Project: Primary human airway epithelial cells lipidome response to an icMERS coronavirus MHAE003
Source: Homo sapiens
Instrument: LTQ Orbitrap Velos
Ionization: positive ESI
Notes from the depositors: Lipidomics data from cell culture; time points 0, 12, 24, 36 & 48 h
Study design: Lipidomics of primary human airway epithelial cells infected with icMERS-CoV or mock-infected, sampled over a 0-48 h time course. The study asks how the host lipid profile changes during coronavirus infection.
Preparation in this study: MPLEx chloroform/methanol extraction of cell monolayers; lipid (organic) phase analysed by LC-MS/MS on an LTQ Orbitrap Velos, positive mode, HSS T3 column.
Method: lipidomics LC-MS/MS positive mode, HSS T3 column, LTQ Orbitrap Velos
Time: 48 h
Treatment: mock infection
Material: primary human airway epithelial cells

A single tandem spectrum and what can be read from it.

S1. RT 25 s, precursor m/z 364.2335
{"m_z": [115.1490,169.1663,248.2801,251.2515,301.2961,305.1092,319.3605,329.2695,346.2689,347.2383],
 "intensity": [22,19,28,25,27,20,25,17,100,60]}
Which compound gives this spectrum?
Small ions: 115.1490 C8H19+.
